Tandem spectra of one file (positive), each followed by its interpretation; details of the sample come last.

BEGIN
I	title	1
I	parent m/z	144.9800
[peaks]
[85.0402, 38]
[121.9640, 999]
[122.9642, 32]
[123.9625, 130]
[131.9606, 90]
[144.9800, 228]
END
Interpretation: Reads as inorganic or metal-containing ion. Elutes at 9.3 min.

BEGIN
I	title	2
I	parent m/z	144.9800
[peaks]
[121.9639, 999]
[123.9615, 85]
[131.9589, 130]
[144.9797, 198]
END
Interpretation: Reads as inorganic or metal-containing ion. Elutes at 9.3 min.

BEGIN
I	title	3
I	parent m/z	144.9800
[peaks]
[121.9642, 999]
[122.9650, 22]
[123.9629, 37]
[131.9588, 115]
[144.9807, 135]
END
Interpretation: Reads as inorganic or metal-containing ion. Elutes at 9.3 min.

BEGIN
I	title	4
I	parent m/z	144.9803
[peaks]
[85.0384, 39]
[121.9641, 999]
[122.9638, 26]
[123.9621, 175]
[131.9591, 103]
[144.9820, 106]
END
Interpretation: Reads as inorganic or metal-containing ion. Elutes at 9.3 min.

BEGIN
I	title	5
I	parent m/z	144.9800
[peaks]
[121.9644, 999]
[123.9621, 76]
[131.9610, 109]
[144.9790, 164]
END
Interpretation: Reads as inorganic or metal-containing ion. Elutes at 9.4 min.

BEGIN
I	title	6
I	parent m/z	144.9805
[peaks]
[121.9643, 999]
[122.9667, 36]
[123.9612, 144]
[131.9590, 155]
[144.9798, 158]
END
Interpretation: Reads as inorganic or metal-containing ion. Elutes at 9.4 min.

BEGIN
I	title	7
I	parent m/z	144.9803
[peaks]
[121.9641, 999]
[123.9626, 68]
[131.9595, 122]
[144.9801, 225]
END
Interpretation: Reads as inorganic or metal-containing ion. Elutes at 9.5 min.

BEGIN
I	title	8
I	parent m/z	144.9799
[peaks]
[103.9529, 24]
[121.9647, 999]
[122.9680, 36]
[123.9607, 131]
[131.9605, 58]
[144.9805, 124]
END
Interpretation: Reads as inorganic or metal-containing ion. Elutes at 9.5 min.

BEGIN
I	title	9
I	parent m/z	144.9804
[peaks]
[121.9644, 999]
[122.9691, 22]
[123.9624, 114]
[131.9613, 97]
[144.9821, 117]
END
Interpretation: Reads as inorganic or metal-containing ion. Elutes at 9.6 min.

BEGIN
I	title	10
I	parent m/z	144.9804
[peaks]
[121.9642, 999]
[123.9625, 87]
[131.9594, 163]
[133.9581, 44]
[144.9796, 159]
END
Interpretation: Reads as inorganic or metal-containing ion. Elutes at 9.6 min.

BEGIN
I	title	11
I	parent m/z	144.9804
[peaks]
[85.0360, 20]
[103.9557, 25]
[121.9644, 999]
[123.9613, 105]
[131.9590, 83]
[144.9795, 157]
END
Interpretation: Reads as inorganic or metal-containing ion. Elutes at 9.6 min.

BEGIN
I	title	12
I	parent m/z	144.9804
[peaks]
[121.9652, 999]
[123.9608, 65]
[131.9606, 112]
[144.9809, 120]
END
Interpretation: Reads as inorganic or metal-containing ion. Elutes at 9.6 min.

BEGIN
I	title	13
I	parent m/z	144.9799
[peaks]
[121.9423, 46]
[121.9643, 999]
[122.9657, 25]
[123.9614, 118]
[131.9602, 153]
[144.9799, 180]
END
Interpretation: Reads as inorganic or metal-containing ion. Elutes at 9.6 min.

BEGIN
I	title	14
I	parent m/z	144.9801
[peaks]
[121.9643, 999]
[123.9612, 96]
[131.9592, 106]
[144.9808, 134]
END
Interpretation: Reads as inorganic or metal-containing ion. Elutes at 9.7 min.

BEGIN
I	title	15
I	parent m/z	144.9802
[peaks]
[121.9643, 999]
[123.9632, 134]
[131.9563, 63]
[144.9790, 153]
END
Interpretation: Reads as inorganic or metal-containing ion. Elutes at 9.7 min.

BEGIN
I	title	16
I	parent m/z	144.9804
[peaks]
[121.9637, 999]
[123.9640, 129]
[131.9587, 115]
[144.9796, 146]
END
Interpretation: Reads as inorganic or metal-containing ion. Elutes at 9.7 min.

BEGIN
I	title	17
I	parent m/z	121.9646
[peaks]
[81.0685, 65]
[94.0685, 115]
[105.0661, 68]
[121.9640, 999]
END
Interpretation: Reads as inorganic or metal-containing ion. This scan alone may not settle the call. Elutes at 9.8 min.

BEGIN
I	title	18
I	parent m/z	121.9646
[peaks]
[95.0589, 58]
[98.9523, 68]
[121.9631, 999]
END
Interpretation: Reads as inorganic or metal-containing ion. This scan alone may not settle the call. Elutes at 9.8 min.

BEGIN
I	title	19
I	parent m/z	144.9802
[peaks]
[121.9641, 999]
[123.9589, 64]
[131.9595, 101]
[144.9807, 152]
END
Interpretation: Reads as inorganic or metal-containing ion. Elutes at 9.8 min.

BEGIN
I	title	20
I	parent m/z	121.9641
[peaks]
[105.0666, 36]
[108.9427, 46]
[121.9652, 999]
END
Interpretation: Reads as inorganic or metal-containing ion. This scan alone may not settle the call. Elutes at 9.8 min.

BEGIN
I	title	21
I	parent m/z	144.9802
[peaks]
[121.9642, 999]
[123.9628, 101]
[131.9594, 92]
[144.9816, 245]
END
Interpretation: Reads as inorganic or metal-containing ion. Elutes at 9.8 min.

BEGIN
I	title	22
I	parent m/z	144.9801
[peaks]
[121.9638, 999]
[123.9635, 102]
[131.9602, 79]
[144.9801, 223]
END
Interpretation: Reads as inorganic or metal-containing ion. Elutes at 9.8 min.

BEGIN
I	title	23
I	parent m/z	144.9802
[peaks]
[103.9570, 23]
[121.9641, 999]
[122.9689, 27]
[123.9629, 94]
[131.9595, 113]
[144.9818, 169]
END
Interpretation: Reads as inorganic or metal-containing ion. Elutes at 9.8 min.

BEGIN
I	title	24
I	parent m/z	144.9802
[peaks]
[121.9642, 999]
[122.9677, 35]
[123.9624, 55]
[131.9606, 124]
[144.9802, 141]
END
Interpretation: Reads as inorganic or metal-containing ion. Elutes at 9.8 min.

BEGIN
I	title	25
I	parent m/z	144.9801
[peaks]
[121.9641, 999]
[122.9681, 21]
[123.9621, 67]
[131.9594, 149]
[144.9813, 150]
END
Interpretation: Reads as inorganic or metal-containing ion. Elutes at 9.9 min.

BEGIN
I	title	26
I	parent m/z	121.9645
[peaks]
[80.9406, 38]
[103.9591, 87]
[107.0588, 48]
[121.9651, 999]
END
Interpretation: Reads as inorganic or metal-containing ion. Elutes at 9.9 min.

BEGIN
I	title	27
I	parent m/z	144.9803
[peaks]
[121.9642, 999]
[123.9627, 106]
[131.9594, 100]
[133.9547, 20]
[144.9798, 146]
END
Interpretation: Reads as inorganic or metal-containing ion. Elutes at 10.0 min.

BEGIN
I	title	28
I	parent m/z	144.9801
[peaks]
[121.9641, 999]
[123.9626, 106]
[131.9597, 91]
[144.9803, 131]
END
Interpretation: Reads as inorganic or metal-containing ion. Elutes at 10.0 min.

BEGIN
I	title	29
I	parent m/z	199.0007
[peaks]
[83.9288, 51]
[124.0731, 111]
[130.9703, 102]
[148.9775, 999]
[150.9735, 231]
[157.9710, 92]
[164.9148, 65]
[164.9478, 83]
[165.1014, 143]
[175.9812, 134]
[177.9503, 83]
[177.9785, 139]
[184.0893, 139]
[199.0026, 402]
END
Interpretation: Reads as inorganic or metal-containing ion. This scan alone may not settle the call. Elutes at 10.0 min.

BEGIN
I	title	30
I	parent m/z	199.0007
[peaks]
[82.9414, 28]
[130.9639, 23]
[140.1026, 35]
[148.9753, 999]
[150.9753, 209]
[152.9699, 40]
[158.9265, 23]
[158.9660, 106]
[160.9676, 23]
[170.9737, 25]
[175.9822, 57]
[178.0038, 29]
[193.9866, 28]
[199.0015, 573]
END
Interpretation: Reads as inorganic or metal-containing ion. Elutes at 10.0 min.

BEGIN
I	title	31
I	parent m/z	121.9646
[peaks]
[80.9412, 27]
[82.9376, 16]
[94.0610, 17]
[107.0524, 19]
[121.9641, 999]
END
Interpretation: Reads as inorganic or metal-containing ion. This scan alone may not settle the call. Elutes at 10.0 min.

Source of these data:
Instrument: maXis
Run type: blank
Method: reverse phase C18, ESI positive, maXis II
Title: twin study
MassIVE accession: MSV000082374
